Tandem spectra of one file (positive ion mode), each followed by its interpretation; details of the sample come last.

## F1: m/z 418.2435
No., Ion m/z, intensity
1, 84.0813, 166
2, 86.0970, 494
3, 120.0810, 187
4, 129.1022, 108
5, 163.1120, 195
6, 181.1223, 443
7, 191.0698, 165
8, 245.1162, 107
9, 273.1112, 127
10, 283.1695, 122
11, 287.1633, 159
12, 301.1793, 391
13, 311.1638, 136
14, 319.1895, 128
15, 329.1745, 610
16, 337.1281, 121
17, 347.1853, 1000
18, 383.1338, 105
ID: Ion formula probably C20H36NO8+. Observed at 4.5 min.
Assigned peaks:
  m/z 163.1120 C11H15O+
  m/z 181.1223 C11H17O2+
  m/z 191.0698 C11H11O3+
  m/z 283.1695 C19H23O2+
  m/z 301.1793 C19H25O3+
  m/z 329.1745 C20H25O4+
  m/z 347.1853 C20H27O5+

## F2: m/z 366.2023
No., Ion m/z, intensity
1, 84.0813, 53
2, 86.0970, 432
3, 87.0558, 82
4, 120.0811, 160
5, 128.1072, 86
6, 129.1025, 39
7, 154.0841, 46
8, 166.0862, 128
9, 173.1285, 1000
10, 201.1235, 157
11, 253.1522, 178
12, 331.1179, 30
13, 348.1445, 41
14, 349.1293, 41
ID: [M+H]+ of C18H27N3O5; a weak lead is Ser-Leu-Phe, CC(C)CC(NC(=O)C(N)CO)C(=O)NC(Cc1ccccc1)C(=O)O or something close to it. Class: Polypeptides. Observed at 4.5 min.
Chance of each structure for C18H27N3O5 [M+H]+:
  Ser-Leu-Phe, CC(C)CC(NC(=O)C(N)CO)C(=O)NC(Cc1ccccc1)C(=O)O (26%)
  Ser-Ile-Phe, CCC(C)C(NC(=O)C(N)CO)C(=O)NC(Cc1ccccc1)C(=O)O (7%)
  none of these (67%)
Assigned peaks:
  m/z 84.0813 C5H10N+
  m/z 86.0970 C5H12N+
  m/z 87.0558 C3H7N2O+
  m/z 120.0811 C8H10N+
  m/z 128.1072 C7H14NO+
  m/z 166.0862 C9H12NO2+
  m/z 173.1285 C8H17N2O2+
  m/z 201.1235 C9H17N2O3+

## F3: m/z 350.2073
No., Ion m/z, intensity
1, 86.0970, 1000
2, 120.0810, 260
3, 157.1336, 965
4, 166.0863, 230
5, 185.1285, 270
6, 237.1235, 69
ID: Likely Ile-Ala-Phe, CCC(C)C(N)C(=O)NC(C)C(=O)NC(Cc1ccccc1)C(=O)O or a close isomer (C18H27N3O4, [M+H]+). Observed at 4.5 min.
Chance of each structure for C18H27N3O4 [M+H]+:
  Ile-Ala-Phe, CCC(C)C(N)C(=O)NC(C)C(=O)NC(Cc1ccccc1)C(=O)O (73%)
  Leu-Ala-Phe, CC(C)CC(N)C(=O)NC(C)C(=O)NC(Cc1ccccc1)C(=O)O (6%)
  none of these (21%)
Assigned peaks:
  m/z 86.0970 C5H12N+
  m/z 120.0810 C8H10N+
  m/z 157.1336 C8H17N2O+
  m/z 166.0863 C9H12NO2+
  m/z 185.1285 C9H17N2O2+
  m/z 237.1235 C12H17N2O3+

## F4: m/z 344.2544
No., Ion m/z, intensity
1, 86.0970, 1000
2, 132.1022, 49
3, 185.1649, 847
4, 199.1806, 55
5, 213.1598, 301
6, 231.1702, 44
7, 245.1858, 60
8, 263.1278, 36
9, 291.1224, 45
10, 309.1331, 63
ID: [M+H]+ of C17H33N3O4; a weak lead is Val-Leu-Ile, CCC(C)C(NC(=O)C(CC(C)C)NC(=O)C(N)C(C)C)C(=O)O or something close to it. Class: Polypeptides. Observed at 4.5 min.
Assigned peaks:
  m/z 86.0970 C5H12N+
  m/z 132.1022 C6H14NO2+
  m/z 185.1649 C10H21N2O+
  m/z 199.1806 C11H23N2O+
  m/z 213.1598 C11H21N2O2+
  m/z 231.1702 C11H23N2O3+
  m/z 245.1858 C12H25N2O3+

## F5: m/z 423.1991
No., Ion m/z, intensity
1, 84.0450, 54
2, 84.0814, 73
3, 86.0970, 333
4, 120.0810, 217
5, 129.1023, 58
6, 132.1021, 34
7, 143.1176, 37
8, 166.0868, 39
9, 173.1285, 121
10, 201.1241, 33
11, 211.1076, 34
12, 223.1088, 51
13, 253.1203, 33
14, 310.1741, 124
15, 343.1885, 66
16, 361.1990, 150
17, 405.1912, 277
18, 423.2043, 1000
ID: By mass alone: 173.1285 C8H17N2O2+, 166.0868 C9H12NO2+, 132.1021 C6H14NO2+, 129.1023 C6H13N2O+, 120.0810 C8H10N+, 86.0970 C5H12N+, 84.0814 C5H10N+, 84.0450 C4H6NO+. Commonly read as 120.0810 (phenylalanine immonium), 86.0970 (leucine or isoleucine immonium), 84.0814 (lysine or pipecolate immonium), though other structures fit. No confident formula. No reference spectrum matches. Observed at 4.5 min.

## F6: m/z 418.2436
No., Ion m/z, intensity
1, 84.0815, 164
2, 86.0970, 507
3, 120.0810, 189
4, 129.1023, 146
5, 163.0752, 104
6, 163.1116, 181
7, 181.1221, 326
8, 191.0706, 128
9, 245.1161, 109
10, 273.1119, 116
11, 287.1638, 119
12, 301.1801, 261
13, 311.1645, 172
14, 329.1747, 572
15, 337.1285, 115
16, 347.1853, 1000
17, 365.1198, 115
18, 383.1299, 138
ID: Ion formula probably C20H36NO8+. Observed at 4.6 min.
Assigned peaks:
  m/z 163.0752 C10H11O2+
  m/z 163.1116 C11H15O+
  m/z 181.1221 C11H17O2+
  m/z 191.0706 C11H11O3+
  m/z 287.1638 C18H23O3+
  m/z 301.1801 C19H25O3+
  m/z 329.1747 C20H25O4+
  m/z 347.1853 C20H27O5+

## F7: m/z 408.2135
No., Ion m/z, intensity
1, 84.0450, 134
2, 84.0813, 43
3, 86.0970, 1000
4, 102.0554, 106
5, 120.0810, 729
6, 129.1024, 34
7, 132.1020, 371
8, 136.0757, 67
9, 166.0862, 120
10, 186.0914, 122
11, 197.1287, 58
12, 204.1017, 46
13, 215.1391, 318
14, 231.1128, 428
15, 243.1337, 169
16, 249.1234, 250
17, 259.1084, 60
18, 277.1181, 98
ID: [M+H]+ of C20H29N3O6; a weak lead is Glu-Ile-Phe, CCC(C)C(NC(=O)C(N)CCC(=O)O)C(=O)NC(Cc1ccccc1)C(=O)O or something close to it. Class: Polypeptides. Observed at 4.6 min.
Chance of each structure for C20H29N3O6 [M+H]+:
  Glu-Phe-Ile, CCC(C)C(NC(=O)C(Cc1ccccc1)NC(=O)C(N)CCC(=O)O)C(=O)O (10%)
  Glu-Ile-Phe, CCC(C)C(NC(=O)C(N)CCC(=O)O)C(=O)NC(Cc1ccccc1)C(=O)O (7%)
  none of these (83%)
Assigned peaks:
  m/z 84.0450 C4H6NO+
  m/z 84.0813 C5H10N+
  m/z 86.0970 C5H12N+
  m/z 102.0554 C4H8NO2+
  m/z 120.0810 C8H10N+
  m/z 132.1020 C6H14NO2+
  m/z 136.0757 C8H10NO+
  m/z 166.0862 C9H12NO2+
  m/z 186.0914 C12H12NO+
  m/z 197.1287 C10H17N2O2+
  m/z 204.1017 C12H14NO2+
  m/z 215.1391 C10H19N2O3+
  m/z 231.1128 C13H15N2O2+
  m/z 243.1337 C11H19N2O4+
  m/z 249.1234 C13H17N2O3+
  m/z 259.1084 C14H15N2O3+
  m/z 277.1181 C14H17N2O4+

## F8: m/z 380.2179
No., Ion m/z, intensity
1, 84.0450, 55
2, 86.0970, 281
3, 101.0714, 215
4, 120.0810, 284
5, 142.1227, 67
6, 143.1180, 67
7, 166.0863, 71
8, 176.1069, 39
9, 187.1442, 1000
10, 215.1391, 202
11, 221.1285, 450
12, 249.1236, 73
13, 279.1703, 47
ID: C19H30N3O5+; most likely C19H29N3O5 as [M+H]+. No structure assigned. Class: Polypeptides. Observed at 4.6 min.
Chance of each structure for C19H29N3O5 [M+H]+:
  Thr-Phe-Ile, CCC(C)C(NC(=O)C(Cc1ccccc1)NC(=O)C(N)C(C)O)C(=O)O (16%)
  Thr-Phe-Leu, CC(C)CC(NC(=O)C(Cc1ccccc1)NC(=O)C(N)C(C)O)C(=O)O (5%)
  none of these (79%)
Assigned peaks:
  m/z 84.0450 C4H6NO+
  m/z 86.0970 C5H12N+
  m/z 101.0714 C4H9N2O+
  m/z 120.0810 C8H10N+
  m/z 142.1227 C8H16NO+
  m/z 143.1180 C7H15N2O+
  m/z 166.0863 C9H12NO2+
  m/z 187.1442 C9H19N2O2+
  m/z 215.1391 C10H19N2O3+
  m/z 221.1285 C12H17N2O2+
  m/z 249.1236 C13H17N2O3+
  m/z 279.1703 C15H23N2O3+

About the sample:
Source given for the study: environmental samples
MS platform: Q Exactive
Preparation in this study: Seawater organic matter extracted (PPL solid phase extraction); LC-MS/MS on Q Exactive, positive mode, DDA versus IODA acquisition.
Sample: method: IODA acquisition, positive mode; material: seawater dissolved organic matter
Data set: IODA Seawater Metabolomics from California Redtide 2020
